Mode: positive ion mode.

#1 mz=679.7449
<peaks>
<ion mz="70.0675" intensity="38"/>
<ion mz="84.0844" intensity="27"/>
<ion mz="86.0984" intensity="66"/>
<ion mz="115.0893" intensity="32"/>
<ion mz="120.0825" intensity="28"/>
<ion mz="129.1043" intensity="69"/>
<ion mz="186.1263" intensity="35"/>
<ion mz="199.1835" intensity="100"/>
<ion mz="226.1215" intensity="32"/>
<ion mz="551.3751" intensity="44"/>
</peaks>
Unknown. RT = 3.8 min

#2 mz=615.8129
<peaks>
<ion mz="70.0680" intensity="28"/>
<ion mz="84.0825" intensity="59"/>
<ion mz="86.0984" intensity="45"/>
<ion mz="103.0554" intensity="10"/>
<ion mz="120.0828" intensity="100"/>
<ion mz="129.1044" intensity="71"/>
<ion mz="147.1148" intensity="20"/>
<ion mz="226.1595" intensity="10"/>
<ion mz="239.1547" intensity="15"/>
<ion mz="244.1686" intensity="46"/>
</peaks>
No annotation. RT = 3.8 min

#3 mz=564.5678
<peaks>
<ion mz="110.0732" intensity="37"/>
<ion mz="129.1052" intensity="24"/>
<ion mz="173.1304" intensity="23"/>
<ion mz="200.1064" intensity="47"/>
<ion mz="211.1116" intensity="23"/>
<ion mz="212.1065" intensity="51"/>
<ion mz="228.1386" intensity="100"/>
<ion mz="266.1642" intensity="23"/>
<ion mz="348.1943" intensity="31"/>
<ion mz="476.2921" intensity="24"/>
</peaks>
No confident match or formula. RT = 4.1 min

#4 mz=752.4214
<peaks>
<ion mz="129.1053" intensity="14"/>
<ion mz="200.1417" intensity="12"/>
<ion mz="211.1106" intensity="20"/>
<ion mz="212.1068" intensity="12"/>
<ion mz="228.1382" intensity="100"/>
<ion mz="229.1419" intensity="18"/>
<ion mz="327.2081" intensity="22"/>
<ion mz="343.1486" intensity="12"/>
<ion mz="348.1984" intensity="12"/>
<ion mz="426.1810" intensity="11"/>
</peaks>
No confident match or formula. RT = 4.1 min

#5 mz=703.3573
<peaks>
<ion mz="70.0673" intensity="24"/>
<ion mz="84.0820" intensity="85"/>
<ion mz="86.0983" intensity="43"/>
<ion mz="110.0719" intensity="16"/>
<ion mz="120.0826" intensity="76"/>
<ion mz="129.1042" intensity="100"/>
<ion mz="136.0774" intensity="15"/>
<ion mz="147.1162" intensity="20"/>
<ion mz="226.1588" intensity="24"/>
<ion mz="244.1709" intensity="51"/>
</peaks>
Unassigned. RT = 4.2 min

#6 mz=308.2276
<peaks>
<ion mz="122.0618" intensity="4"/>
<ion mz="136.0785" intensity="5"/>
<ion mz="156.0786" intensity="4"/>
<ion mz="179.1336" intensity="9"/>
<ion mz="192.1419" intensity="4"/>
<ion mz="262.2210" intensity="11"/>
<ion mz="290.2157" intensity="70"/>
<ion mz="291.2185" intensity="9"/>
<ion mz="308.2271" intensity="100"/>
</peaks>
Losses from the precursor: H2O to 290.2157, CH2O2 to 262.2210. RT = 4.4 min

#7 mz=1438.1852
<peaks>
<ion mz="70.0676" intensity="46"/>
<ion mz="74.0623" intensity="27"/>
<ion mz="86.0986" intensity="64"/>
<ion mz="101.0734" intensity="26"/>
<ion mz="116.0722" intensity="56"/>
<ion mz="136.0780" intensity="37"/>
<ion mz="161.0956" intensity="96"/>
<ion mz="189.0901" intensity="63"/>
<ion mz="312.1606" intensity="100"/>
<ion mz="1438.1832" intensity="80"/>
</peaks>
No annotation. RT = 4.5 min

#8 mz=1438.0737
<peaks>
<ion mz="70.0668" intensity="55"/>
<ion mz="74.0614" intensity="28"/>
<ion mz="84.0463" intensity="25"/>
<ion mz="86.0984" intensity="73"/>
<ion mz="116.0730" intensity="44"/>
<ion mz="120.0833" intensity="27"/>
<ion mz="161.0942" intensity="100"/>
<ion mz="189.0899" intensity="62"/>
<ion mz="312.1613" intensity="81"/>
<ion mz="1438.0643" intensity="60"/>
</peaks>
No confident match or formula. RT = 4.5 min

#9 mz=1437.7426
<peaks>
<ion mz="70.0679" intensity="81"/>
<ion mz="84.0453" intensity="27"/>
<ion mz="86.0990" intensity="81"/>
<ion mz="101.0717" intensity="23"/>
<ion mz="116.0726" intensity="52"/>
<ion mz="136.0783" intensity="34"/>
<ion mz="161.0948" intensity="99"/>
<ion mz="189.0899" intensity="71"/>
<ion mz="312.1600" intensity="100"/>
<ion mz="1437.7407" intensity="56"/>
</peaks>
Low-mass fragments fit 101.0717 C4H9N2O+, 84.0453 C4H6NO+. Possible markers: 84.0453 (glutamate or glutamine fragment). RT = 4.5 min

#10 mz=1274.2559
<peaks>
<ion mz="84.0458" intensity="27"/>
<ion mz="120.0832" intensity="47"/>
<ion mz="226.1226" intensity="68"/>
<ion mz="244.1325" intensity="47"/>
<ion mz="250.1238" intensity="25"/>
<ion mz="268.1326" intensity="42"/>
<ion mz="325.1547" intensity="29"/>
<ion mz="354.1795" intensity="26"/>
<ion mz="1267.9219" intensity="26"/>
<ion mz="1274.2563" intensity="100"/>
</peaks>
Unknown. RT = 4.8 min

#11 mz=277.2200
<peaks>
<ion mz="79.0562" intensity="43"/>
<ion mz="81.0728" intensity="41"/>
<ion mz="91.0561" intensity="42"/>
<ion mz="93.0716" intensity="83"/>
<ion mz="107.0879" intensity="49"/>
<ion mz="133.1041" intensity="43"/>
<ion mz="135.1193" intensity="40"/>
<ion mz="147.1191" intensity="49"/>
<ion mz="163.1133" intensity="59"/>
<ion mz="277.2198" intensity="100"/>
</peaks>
No annotation. RT = 4.8 min

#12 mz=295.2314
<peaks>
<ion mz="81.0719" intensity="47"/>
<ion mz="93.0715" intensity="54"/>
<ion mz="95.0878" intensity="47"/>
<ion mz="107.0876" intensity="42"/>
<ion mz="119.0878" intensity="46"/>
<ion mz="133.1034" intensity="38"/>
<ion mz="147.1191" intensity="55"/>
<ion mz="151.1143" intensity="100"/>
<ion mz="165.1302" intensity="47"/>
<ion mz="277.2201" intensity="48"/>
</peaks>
Losses from the precursor: H2O to 277.2201. RT = 4.9 min

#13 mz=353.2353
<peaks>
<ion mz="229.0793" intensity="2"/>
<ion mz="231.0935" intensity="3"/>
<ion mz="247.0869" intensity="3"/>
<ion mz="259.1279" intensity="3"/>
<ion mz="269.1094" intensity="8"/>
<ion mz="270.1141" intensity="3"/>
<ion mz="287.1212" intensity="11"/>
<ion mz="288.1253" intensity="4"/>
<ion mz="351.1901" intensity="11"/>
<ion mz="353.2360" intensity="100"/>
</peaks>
No confident match or formula. RT = 4.9 min

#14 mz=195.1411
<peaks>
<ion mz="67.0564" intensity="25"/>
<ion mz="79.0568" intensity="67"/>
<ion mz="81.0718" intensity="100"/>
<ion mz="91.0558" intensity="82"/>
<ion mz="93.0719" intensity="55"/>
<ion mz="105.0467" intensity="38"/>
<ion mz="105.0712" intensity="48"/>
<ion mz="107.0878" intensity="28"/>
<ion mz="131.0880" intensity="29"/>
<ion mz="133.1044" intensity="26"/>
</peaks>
Unknown. RT = 4.9 min

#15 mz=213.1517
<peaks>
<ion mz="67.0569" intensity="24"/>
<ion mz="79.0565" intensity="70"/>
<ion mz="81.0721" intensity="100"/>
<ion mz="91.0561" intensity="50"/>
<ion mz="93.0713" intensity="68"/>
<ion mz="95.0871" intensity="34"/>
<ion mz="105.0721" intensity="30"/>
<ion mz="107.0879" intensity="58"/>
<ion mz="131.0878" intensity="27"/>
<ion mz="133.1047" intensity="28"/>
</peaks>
Not annotated. RT = 4.9 min

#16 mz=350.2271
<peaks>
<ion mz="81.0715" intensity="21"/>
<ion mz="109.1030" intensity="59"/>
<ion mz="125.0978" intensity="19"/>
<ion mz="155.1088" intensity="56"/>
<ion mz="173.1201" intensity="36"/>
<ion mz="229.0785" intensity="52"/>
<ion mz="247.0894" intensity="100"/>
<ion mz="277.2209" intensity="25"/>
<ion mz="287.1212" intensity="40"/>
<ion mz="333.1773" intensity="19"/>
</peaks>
Unknown. RT = 4.9 min

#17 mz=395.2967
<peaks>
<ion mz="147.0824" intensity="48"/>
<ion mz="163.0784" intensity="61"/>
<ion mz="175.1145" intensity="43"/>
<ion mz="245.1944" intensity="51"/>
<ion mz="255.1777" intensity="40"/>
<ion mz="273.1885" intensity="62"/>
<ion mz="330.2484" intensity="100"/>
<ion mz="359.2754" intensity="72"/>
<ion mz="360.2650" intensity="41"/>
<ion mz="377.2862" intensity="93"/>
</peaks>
Losses from the precursor: H2O to 377.2862, 2 H2O to 359.2754. RT = 4.9 min

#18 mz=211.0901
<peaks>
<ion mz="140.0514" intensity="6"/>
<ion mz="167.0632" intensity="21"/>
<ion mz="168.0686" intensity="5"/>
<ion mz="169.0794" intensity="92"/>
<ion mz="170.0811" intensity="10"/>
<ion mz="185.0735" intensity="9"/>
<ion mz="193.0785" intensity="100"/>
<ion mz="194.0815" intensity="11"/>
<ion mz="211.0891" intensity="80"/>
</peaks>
Losses from the precursor: H2O to 193.0785, C2H2O to 169.0794. Formula candidates: C10H15N2OS+, score 0.77. The first would be C10H14N2OS as [M+H]+. If C10H15N2OS+: main product ions: 193.0785 C10H13N2S+, 185.0735 C8H13N2OS+, 169.0794 C8H13N2S+, 167.0632 C8H11N2S+. RT = 5.0 min

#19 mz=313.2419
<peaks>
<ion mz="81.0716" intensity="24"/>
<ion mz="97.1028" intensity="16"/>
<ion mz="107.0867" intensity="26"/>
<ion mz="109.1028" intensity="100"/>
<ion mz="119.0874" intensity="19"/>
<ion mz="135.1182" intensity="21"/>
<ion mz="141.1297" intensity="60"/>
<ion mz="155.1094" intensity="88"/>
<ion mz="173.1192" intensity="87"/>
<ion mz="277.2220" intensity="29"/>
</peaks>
Losses from the precursor: 2 H2O to 277.2220. Low-mass fragments fit 107.0867 C8H11+. RT = 5.2 min

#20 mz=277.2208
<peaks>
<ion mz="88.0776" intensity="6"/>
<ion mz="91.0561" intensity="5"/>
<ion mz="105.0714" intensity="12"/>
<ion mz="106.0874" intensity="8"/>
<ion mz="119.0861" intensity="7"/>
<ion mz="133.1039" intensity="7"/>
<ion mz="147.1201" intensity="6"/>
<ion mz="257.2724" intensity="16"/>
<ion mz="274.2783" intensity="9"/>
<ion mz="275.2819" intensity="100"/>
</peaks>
Not annotated. RT = 5.4 min

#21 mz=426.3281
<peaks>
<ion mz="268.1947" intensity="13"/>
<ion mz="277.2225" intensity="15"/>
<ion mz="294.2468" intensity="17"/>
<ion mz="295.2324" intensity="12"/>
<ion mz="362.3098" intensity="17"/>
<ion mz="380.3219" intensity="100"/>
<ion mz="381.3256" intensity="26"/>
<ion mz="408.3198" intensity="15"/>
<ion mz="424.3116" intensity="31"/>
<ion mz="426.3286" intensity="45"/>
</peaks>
Losses from the precursor: CH2O2 to 380.3219. RT = 5.5 min

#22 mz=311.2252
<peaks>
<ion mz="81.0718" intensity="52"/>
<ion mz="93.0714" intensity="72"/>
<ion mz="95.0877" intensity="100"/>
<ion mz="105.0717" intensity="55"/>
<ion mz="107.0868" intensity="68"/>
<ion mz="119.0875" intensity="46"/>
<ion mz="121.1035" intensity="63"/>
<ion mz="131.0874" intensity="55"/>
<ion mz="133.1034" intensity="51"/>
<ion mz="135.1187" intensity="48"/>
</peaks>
Unknown. RT = 5.7 min

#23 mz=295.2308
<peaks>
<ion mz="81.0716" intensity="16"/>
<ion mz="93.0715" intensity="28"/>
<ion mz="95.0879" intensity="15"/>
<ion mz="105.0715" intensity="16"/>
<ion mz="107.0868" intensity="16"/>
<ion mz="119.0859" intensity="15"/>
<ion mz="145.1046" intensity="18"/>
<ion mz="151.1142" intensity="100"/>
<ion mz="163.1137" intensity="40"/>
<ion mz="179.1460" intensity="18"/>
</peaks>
Unassigned. RT = 5.7 min

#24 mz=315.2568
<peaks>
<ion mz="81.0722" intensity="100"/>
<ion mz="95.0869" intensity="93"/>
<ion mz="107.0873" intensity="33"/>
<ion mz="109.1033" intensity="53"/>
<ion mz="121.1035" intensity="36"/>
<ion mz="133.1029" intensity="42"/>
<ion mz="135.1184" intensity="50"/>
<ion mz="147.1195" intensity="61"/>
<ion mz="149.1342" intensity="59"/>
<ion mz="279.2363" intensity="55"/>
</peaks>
Losses from the precursor: 2 H2O to 279.2363. RT = 5.9 min

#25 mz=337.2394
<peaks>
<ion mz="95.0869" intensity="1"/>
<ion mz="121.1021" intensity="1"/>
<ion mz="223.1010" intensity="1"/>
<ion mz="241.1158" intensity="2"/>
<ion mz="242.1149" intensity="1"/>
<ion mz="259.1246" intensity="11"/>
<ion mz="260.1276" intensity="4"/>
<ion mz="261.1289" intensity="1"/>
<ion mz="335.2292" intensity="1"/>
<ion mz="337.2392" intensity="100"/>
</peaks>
Best ion formula, uncertain: C20H33O4+. This spectrum alone may not be enough to confirm it. RT = 6.0 min

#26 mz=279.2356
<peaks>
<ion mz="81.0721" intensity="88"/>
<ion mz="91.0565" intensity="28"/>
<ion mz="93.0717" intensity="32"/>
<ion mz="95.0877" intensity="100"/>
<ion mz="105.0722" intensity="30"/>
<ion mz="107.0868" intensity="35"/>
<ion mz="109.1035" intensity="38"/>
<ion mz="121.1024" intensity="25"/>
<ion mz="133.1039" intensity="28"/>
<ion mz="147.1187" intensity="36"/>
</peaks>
No annotation. RT = 6.0 min

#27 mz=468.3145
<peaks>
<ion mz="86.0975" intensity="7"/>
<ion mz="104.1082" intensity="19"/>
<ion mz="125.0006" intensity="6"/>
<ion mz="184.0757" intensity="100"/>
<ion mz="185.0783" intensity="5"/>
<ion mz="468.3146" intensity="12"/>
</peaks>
Low-mass fragments fit 104.1082 C5H14NO+, 86.0975 C5H12N+. Possible markers: 104.1082 (choline). RT = 6.1 min

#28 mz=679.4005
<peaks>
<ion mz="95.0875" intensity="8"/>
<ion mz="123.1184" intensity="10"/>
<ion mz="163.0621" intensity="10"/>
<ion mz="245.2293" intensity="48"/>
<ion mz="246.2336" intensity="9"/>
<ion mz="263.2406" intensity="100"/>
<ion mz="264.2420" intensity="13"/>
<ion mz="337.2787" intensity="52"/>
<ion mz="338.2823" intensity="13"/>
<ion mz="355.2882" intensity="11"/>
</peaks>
Unassigned. RT = 6.3 min

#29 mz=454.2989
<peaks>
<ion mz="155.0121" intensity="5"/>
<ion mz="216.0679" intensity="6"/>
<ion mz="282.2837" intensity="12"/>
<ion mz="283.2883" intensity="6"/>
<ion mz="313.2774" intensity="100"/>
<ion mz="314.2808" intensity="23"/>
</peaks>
Formula candidates: C25H44NO4S+, score 0.44. RT = 6.6 min

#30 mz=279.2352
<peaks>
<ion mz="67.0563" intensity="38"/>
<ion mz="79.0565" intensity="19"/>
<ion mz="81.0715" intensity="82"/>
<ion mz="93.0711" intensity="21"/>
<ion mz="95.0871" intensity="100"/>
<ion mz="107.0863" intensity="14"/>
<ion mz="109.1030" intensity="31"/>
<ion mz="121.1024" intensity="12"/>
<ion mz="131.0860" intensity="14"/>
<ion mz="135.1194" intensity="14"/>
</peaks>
No confident match or formula. RT = 6.7 min

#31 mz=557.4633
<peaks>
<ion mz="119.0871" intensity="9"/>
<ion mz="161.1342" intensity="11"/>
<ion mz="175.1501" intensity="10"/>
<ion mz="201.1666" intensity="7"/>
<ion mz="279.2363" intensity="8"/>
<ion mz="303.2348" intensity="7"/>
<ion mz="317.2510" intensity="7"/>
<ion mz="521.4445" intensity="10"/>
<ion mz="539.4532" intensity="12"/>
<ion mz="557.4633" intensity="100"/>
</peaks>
Possibly a dimer of the ion at 279.2363. Losses from the precursor: H2O to 539.4532, 2 H2O to 521.4445. RT = 6.7 min

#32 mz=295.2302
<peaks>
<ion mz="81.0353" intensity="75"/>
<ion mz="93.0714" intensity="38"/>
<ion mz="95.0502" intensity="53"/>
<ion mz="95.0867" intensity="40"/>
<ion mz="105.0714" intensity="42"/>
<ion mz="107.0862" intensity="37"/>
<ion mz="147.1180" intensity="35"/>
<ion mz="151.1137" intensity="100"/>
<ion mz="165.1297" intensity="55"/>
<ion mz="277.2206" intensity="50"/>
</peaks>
Losses from the precursor: H2O to 277.2206. Low-mass fragments fit 95.0867 C7H11+, 95.0502 C6H7O+. RT = 6.9 min

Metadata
Source given for the study: food metagenome
Instrument: maXis
Preparation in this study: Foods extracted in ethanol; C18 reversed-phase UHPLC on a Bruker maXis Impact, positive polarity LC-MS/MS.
Run details: dose: 10x dilution; material: food; method: C18 RP-UHPLC, positive mode, maXis Impact; extract: ethanol
Title: FOOD Project - Plate 1
Keywords: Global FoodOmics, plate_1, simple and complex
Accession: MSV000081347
